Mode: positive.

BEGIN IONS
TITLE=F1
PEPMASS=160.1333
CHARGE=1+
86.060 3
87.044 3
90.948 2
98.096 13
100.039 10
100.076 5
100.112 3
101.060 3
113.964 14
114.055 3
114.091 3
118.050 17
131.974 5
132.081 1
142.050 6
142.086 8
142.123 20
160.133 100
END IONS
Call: Composition C8H18NO2+; not identified further. Retention 55 s.

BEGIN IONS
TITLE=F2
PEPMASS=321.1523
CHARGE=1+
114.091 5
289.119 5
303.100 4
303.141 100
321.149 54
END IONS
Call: Precursor loses H2O to 303.141. Ranked ion formulas (unconfirmed): C18H25O3S+, score 0.21. Retention 163 s.

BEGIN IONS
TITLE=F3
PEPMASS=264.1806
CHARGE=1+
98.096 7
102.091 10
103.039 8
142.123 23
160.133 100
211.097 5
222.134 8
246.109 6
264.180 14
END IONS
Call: Likely formula C12H25NO5 ([M+H]+, ion C12H26NO5+). Retention 193 s.
Peak formulas, by exact mass: m/z 264.180 C12H26NO5+ (precursor); m/z 222.134 C9H20NO5+ (loss of C3H6); m/z 160.133 C8H18NO2+ (loss of C4H8O3); m/z 142.123 C8H16NO+ (loss of C4H10O4); m/z 103.039 C4H7O3+ (loss of C8H19NO2); m/z 102.091 C5H12NO+ (loss of C7H14O4); m/z 98.096 C6H12N+ (loss of C6H14O5)

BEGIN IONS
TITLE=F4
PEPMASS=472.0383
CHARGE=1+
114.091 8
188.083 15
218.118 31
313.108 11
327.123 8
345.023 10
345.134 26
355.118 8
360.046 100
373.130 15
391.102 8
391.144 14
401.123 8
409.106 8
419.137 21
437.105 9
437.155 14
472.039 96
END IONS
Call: Small ions: 114.091 C6H12NO+. Retention 202 s.

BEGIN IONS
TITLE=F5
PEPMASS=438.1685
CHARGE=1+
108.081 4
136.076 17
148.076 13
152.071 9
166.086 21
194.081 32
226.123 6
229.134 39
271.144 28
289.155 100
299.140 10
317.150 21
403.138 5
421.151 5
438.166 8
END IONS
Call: Small ions: 166.086 C9H12NO2+, 152.071 C8H10NO2+, 136.076 C8H10NO+. Retention 242 s.

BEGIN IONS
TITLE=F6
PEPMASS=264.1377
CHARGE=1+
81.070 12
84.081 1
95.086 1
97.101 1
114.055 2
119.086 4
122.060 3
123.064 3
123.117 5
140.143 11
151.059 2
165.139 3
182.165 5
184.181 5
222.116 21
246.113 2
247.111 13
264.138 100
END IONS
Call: Precursor loses NH3 to 247.111, SO3 to 184.181. Ranked ion formulas (unconfirmed): C10H22N3O3S+, score 0.81. The first would be C10H21N3O3S as [M+H]+. Assuming C10H22N3O3S+: main product ions: 247.111 C10H19N2O3S+, 222.116 C9H20NO3S+, 184.181 C10H22N3+, 182.165 C10H20N3+, 165.139 C10H17N2+, 151.059 C9H11S+, 140.143 C9H18N+, 123.117 C9H15+, 122.060 C7H8NO+, 119.086 C9H11+, 114.055 C5H8NO2+, 97.101 C7H13+, 95.086 C7H11+, 84.081 C5H10N+, 81.070 C6H9+. Retention 289 s.

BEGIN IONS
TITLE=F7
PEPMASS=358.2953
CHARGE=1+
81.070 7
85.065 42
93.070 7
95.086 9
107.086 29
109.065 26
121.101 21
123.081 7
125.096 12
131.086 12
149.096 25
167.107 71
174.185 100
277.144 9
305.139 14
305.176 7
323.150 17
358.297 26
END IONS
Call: Ranked ion formulas (unconfirmed): C20H40NO4+, score 0.63. Assuming C20H40NO4+: peaks explained: 174.185 C10H24NO+, 167.107 C10H15O2+, 149.096 C10H13O+, 131.086 C10H11+, 125.096 C8H13O+, 123.081 C8H11O+, 121.101 C9H13+, 109.065 C7H9O+, 107.086 C8H11+, 95.086 C7H11+, 93.070 C7H9+, 85.065 C5H9O+, 81.070 C6H9+. Retention 314 s.

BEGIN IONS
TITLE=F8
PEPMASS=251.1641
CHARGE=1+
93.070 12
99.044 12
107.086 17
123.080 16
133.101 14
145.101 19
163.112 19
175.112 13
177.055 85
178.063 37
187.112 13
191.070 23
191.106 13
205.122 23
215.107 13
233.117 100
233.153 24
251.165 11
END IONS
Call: Likely formula C15H22O3 ([M+H]+, ion C15H23O3+). Retention 332 s.

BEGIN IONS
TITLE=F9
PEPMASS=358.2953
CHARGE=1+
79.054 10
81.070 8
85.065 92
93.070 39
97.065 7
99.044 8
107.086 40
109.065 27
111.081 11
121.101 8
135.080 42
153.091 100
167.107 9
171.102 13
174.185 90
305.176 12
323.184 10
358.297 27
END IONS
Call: Ion formula probably C20H40NO4+. The call may need more than this one scan. Retention 409 s.
Peak formulas, by exact mass: m/z 358.297 C20H40NO4+ (precursor); m/z 174.185 C10H24NO+ (loss of C10H16O3); m/z 171.102 C9H15O3+ (loss of C11H25NO); m/z 167.107 C10H15O2+ (loss of C10H25NO2); m/z 153.091 C9H13O2+; m/z 135.080 C9H11O+; m/z 121.101 C9H13+; m/z 111.081 C7H11O+; m/z 109.065 C7H9O+; m/z 107.086 C8H11+; m/z 99.044 C5H7O2+; m/z 97.065 C6H9O+; m/z 93.070 C7H9+; m/z 85.065 C5H9O+; m/z 81.070 C6H9+; m/z 79.054 C6H7+

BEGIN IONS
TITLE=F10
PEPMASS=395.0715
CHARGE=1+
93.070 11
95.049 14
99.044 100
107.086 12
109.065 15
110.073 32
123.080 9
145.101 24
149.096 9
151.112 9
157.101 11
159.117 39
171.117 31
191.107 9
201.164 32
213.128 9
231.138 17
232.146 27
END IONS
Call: Small ions: 171.117 C13H15+, 159.117 C12H15+, 157.101 C12H13+, 151.112 C10H15O+, 149.096 C10H13O+, 145.101 C11H13+, 123.080 C8H11O+, 109.065 C7H9O+, 107.086 C8H11+, 99.044 C5H7O2+, 95.049 C6H7O+, 93.070 C7H9+. Ranked ion formulas (unconfirmed): C16H20BrN4O3+, score 0.37; C19H20ClO5S+, score 0.14. Retention 417 s.

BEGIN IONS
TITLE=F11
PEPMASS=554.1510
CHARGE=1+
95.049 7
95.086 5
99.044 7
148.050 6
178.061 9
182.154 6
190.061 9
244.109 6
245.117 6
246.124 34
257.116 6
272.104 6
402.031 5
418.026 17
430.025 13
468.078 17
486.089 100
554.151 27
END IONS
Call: Precursor loses C5H8 to 486.089. Small ions: 99.044 C5H7O2+, 95.086 C7H11+, 95.049 C6H7O+. Retention 432 s.

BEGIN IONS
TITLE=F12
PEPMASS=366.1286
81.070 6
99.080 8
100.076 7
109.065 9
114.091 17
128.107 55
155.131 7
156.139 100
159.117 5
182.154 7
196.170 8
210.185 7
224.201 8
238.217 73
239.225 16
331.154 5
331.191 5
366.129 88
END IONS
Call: Small ions: 156.139 C9H18NO+, 128.107 C7H14NO+, 114.091 C6H12NO+, 109.065 C7H9O+, 100.076 C5H10NO+, 99.080 C6H11O+, 81.070 C6H9+. Retention 478 s.

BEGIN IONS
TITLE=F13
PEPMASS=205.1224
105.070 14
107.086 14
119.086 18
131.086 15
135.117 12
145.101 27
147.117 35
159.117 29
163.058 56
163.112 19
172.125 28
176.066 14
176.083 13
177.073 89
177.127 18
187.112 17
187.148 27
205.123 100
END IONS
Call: Composition C13H17O2+; not identified further. Retention 486 s.
Peak formulas, by exact mass: m/z 205.123 C13H17O2+ (precursor); m/z 187.112 C13H15O+ (loss of H2O); m/z 177.127 C12H17O+ (loss of CO); m/z 176.083 C11H12O2+•; m/z 163.112 C11H15O+ (loss of C2H2O); m/z 159.117 C12H15+ (loss of CH2O2); m/z 147.117 C11H15+ (loss of C2H2O2); m/z 145.101 C11H13+ (loss of C2H4O2); m/z 135.117 C10H15+ (loss of C3H2O2); m/z 131.086 C10H11+ (loss of C3H6O2); m/z 119.086 C9H11+ (loss of C4H6O2); m/z 107.086 C8H11+ (loss of C5H6O2); m/z 105.070 C8H9+ (loss of C5H8O2)

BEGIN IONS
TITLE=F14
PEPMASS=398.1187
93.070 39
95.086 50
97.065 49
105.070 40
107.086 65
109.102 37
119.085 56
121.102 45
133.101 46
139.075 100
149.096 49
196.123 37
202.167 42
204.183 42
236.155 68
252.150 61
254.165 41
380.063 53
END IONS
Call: Small ions: 149.096 C10H13O+, 139.075 C8H11O2+, 133.101 C10H13+, 121.102 C9H13+, 119.085 C9H11+, 109.102 C8H13+, 107.086 C8H11+, 105.070 C8H9+, 97.065 C6H9O+, 95.086 C7H11+, 93.070 C7H9+. Retention 499 s.

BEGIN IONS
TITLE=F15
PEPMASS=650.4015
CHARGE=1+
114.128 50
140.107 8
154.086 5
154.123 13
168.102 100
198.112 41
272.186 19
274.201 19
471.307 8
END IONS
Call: Ranked ion formulas (unconfirmed): C34H56N3O9+, score 0.71. Assuming C34H56N3O9+: main product ions: 471.307 C24H43N2O7+, 274.201 C14H28NO4+, 272.186 C14H26NO4+, 198.112 C10H16NO3+, 168.102 C9H14NO2+, 154.123 C9H16NO+, 154.086 C8H12NO2+, 140.107 C8H14NO+, 114.128 C7H16N+. Retention 503 s.

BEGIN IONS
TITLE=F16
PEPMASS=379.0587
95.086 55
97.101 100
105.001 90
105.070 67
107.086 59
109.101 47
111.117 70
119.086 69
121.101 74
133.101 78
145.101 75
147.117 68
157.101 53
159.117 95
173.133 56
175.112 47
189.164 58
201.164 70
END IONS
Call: Small ions: 173.133 C13H17+, 159.117 C12H15+, 157.101 C12H13+, 147.117 C11H15+, 145.101 C11H13+, 133.101 C10H13+, 121.101 C9H13+, 119.086 C9H11+, 111.117 C8H15+, 109.101 C8H13+, 107.086 C8H11+, 105.070 C8H9+, 97.101 C7H13+, 95.086 C7H11+. Retention 508 s.

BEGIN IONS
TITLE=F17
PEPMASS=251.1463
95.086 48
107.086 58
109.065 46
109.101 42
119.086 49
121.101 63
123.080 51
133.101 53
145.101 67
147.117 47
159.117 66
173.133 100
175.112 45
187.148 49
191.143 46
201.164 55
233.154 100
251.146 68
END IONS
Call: Ion formula probably C15H23OS+. This ion alone may not settle the call. Retention 511 s.
Peak formulas, by exact mass: m/z 251.146 C15H23OS+ (precursor); m/z 201.164 C15H21+ (loss of H2OS); m/z 191.143 C13H19O+ (loss of C2H4S); m/z 187.148 C14H19+ (loss of CH4OS); m/z 175.112 C12H15O+ (loss of C3H8S); m/z 173.133 C13H17+ (loss of C2H6OS); m/z 159.117 C12H15+ (loss of C3H8OS); m/z 147.117 C11H15+ (loss of C4H8OS); m/z 145.101 C11H13+ (loss of C4H10OS); m/z 133.101 C10H13+ (loss of C5H10OS); m/z 123.080 C8H11O+ (loss of C7H12S); m/z 121.101 C9H13+ (loss of C6H10OS); m/z 119.086 C9H11+ (loss of C6H12OS); m/z 109.101 C8H13+ (loss of C7H10OS); m/z 109.065 C7H9O+ (loss of C8H14S); m/z 107.086 C8H11+ (loss of C7H12OS); m/z 95.086 C7H11+ (loss of C8H12OS)

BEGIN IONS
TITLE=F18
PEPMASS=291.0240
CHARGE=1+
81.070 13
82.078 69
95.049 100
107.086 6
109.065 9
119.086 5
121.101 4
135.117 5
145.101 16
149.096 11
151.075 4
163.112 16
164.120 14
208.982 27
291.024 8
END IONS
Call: Ranked ion formulas (unconfirmed): C15H12ClO2S+, score 0.67. The first would be C15H11ClO2S as [M+H]+. Assuming C15H12ClO2S+: main product ions: 208.982 C10H6ClOS+, 109.065 C7H9O+, 95.049 C6H7O+. Retention 513 s.

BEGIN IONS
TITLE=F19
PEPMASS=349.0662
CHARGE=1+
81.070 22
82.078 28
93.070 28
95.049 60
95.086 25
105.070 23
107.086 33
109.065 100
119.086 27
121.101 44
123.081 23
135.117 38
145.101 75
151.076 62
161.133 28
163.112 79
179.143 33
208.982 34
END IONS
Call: Small ions: 151.076 C9H11O2+, 145.101 C11H13+, 135.117 C10H15+, 123.081 C8H11O+, 121.101 C9H13+, 119.086 C9H11+, 109.065 C7H9O+, 107.086 C8H11+, 105.070 C8H9+, 95.086 C7H11+, 95.049 C6H7O+, 93.070 C7H9+, 81.070 C6H9+. Ranked ion formulas (unconfirmed): C11H19NaO9P+, score 0.49; C18H18ClO3S+, score 0.10. Retention 526 s.

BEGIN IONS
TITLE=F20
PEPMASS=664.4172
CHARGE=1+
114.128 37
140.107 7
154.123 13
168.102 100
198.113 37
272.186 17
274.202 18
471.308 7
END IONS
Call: Ranked ion formulas (unconfirmed): C35H58N3O9+, score 0.67; C33H63NO10P+, score 0.32. The first would be C35H57N3O9 as [M+H]+. Assuming C35H58N3O9+: fragment formulas: 471.308 C24H43N2O7+, 274.202 C14H28NO4+, 272.186 C14H26NO4+, 198.113 C10H16NO3+, 168.102 C9H14NO2+, 154.123 C9H16NO+, 140.107 C8H14NO+, 114.128 C7H16N+. Retention 531 s.

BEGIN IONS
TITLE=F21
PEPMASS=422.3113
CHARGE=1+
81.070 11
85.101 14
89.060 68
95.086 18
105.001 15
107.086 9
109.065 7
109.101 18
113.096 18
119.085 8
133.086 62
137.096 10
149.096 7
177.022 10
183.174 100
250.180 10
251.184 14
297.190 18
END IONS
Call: Ion formula probably C21H44NO7+. This ion alone may not settle the call. Retention 550 s.
Peak formulas, by exact mass: m/z 297.190 C13H29O7+ (loss of C8H15N); m/z 183.174 C12H23O+; m/z 149.096 C10H13O+; m/z 137.096 C9H13O+; m/z 133.086 C6H13O3+; m/z 119.085 C9H11+; m/z 113.096 C7H13O+; m/z 109.101 C8H13+; m/z 109.065 C7H9O+; m/z 107.086 C8H11+; m/z 95.086 C7H11+; m/z 89.060 C4H9O2+; m/z 85.101 C6H13+; m/z 81.070 C6H9+

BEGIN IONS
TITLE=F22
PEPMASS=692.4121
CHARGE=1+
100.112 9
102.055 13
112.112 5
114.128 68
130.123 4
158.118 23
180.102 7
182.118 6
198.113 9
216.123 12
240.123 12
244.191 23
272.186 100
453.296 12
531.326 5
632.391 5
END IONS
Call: Small ions: 158.118 C8H16NO2+, 114.128 C7H16N+, 102.055 C4H8NO2+, 100.112 C6H14N+. Ranked ion formulas (unconfirmed): C36H58N3O10+, score 0.48. Retention 553 s.

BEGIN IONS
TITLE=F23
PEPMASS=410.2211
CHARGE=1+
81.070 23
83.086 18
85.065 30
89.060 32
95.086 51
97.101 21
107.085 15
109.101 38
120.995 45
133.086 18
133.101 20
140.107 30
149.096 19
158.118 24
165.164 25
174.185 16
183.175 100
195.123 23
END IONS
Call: Ranked ion formulas (unconfirmed): C18H36NO7S+, score 0.85. Assuming C18H36NO7S+: assigned ions: 195.123 C8H19O5+, 183.175 C12H23O+, 174.185 C10H24NO+, 165.164 C12H21+, 158.118 C8H16NO2+, 149.096 C10H13O+, 133.101 C10H13+, 133.086 C6H13O3+, 120.995 C3H5O3S+, 109.101 C8H13+, 107.085 C8H11+, 97.101 C7H13+, 95.086 C7H11+, 89.060 C4H9O2+, 85.065 C5H9O+, 83.086 C6H11+, 81.070 C6H9+. Retention 576 s.

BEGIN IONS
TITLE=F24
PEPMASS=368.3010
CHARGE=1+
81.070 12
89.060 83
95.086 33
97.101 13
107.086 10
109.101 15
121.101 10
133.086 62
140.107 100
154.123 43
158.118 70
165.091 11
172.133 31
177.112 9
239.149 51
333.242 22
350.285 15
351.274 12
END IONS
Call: Precursor loses NH3 to 351.274. Small ions: 165.091 C10H13O2+, 158.118 C8H16NO2+, 154.123 C9H16NO+, 140.107 C8H14NO+, 133.086 C6H13O3+, 121.101 C9H13+, 109.101 C8H13+, 107.086 C8H11+, 97.101 C7H13+, 95.086 C7H11+, 89.060 C4H9O2+, 81.070 C6H9+. Retention 580 s.

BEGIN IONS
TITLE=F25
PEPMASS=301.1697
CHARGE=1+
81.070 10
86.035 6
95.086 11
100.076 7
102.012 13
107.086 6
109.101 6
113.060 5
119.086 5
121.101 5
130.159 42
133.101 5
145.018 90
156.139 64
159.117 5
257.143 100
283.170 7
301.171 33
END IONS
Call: Small ions: 156.139 C9H18NO+, 130.159 C8H20N+, 109.101 C8H13+, 107.086 C8H11+, 100.076 C5H10NO+, 95.086 C7H11+, 81.070 C6H9+. Ranked ion formulas (unconfirmed): C13H25N4O2S+, score 0.15. Retention 590 s.

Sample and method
Source given for the study: environmental samples
Instrument: Q Exactive
Study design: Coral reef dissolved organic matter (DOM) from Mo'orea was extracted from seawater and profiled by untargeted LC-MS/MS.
Setting: coral reef, Mo'orea
Material: seawater DOM (PPL extract)
Method: Q Exactive LC-MS/MS, PPL extract
Title: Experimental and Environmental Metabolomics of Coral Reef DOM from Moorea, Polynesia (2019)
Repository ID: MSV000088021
